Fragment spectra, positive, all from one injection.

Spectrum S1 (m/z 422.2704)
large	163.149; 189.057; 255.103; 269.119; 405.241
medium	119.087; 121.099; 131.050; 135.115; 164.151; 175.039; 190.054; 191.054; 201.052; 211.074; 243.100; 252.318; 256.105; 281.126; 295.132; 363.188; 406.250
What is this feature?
Losses from the precursor: NH3 to 405.241. Fragments with one fitting formula: 163.149 C12H19+, 119.087 C9H11+. No formula scored well. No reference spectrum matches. RT 10.0 min.

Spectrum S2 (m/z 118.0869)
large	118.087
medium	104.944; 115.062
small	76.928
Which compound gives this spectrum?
Ion formula probably C5H12NO2+. RT 10.1 min.

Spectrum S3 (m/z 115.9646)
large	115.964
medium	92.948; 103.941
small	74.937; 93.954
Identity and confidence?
Reads as inorganic or metal-containing ion. RT 10.2 min.

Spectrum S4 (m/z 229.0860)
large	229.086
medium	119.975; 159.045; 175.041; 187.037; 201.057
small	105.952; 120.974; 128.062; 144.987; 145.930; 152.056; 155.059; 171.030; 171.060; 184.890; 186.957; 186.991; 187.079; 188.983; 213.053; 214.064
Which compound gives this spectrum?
Ion formula probably C14H13O3+. RT 10.4 min.

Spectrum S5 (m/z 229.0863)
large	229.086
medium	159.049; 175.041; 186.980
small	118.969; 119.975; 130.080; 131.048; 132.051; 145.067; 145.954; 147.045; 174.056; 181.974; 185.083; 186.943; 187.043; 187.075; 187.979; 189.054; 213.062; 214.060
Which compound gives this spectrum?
Ion formula C14H13O3+; adduct and structure open. RT 11.0 min.

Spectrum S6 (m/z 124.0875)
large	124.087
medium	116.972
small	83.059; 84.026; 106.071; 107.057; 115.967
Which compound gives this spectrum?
Ion formula C6H10N3+; adduct and structure open. This scan alone may not settle the call. RT 10.0 min.

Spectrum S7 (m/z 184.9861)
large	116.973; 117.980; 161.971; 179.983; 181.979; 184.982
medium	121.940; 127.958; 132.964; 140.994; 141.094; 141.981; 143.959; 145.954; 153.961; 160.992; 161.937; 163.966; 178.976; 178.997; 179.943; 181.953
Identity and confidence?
Reads as inorganic or metal-containing ion. RT 10.9 min.

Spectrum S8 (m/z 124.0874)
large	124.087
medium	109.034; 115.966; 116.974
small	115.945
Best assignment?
Likely formula C6H9N3 ([M+H]+, ion C6H10N3+). RT 10.1 min.

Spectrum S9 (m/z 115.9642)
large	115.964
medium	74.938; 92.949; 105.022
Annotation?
Reads as inorganic or metal-containing ion. This scan alone may not settle the call. RT 10.7 min.

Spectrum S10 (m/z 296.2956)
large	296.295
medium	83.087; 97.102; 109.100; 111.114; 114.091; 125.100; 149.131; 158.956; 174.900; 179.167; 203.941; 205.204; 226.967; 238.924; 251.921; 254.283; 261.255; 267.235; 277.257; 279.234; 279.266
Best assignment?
Ion formula probably C19H38NO+. RT 9.9 min.

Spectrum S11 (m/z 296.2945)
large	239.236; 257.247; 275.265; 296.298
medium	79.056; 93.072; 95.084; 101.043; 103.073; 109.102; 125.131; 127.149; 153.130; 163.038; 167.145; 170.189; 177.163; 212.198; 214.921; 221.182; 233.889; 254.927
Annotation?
Fragments with one fitting formula: 170.189 C11H24N+, 127.149 C9H19+, 125.131 C9H17+, 109.102 C8H13+, 79.056 C6H7+. No formula scored well. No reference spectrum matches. RT 10.1 min.

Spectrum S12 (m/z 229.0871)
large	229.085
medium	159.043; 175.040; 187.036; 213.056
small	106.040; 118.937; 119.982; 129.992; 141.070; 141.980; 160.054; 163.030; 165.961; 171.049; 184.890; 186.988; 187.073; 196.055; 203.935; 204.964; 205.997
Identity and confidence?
Ion formula probably C14H13O3+. RT 11.0 min.

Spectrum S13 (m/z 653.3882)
large	653.388 [C33H58NaO11+ (precursor)]
medium	241.215 [C15H29O2+]; 267.120; 409.257; 410.269; 413.176; 637.311; 651.315
small	239.052 [C9H12NaO6+]; 242.221; 245.141; 336.102; 338.126; 393.079; 414.188; 421.126; 428.311; 449.283 [C24H42NaO6+]; 490.921; 525.171; 581.253; 638.305
Which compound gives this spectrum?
Likely formula C33H58O11 ([M+Na]+, ion C33H58NaO11+). This scan alone may not settle the call. RT 10.0 min.

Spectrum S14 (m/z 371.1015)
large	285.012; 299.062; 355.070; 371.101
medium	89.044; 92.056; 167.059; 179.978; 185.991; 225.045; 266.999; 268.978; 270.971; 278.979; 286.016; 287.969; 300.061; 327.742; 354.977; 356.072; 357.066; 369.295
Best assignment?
Reads as siloxane background ion. RT 10.2 min.

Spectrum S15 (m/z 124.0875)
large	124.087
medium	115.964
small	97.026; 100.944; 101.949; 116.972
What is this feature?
Ion formula probably C6H10N3+. RT 10.6 min.

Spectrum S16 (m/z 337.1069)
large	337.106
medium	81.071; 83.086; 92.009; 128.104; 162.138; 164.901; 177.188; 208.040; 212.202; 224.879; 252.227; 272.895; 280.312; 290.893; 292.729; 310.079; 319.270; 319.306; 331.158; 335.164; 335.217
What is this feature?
Fragments with one fitting formula: 83.086 C6H11+, 81.071 C6H9+. No formula scored well. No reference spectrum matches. RT 10.6 min.

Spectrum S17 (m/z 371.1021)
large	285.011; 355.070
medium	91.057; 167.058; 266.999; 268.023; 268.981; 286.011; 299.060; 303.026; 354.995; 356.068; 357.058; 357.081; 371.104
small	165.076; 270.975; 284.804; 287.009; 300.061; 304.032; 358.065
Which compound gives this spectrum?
Reads as siloxane background ion. RT 10.2 min.

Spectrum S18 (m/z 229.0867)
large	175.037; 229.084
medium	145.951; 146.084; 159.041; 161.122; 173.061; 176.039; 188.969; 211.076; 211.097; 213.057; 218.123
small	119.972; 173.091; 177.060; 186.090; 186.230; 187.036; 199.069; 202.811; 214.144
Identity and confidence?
Ion formula C14H13O3+; adduct and structure open. This scan alone may not settle the call. RT 10.4 min.

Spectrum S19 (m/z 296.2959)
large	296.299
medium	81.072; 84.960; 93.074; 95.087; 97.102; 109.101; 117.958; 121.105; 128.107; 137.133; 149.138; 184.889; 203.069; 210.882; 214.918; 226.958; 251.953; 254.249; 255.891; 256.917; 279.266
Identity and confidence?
Losses from the precursor: C3H6 to 254.249. Fragments with one fitting formula: 137.133 C10H17+, 109.101 C8H13+, 97.102 C7H13+, 95.087 C7H11+. No formula scored well. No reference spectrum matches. RT 9.9 min.

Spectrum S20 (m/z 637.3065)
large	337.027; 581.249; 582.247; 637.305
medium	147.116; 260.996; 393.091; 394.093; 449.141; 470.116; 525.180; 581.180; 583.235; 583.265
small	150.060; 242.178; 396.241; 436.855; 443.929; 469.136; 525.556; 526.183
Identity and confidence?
Ion formula probably C33H51O8P2+. RT 10.0 min.

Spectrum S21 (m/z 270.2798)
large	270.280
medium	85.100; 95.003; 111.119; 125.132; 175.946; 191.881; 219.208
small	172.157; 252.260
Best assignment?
Ion formula probably C17H36NO+. This scan alone may not settle the call. RT 11.0 min.

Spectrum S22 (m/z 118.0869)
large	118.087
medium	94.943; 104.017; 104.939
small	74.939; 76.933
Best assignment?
Ion formula probably C5H12NO2+. RT 10.1 min.

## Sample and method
Organism: Citrus sinensis
MS platform: maXis 4G
Preparation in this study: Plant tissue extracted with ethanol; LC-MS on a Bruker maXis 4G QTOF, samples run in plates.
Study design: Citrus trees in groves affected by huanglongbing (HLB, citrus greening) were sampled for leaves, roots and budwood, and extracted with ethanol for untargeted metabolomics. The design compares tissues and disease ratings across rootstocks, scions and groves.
Material: Roots
Health: Non-Survivor
Hlb disease rating: 1
Genotype: rootstock: 897 (Cleo x Flying Dragon Trifoliate)
Strain: Ruby Red
Title: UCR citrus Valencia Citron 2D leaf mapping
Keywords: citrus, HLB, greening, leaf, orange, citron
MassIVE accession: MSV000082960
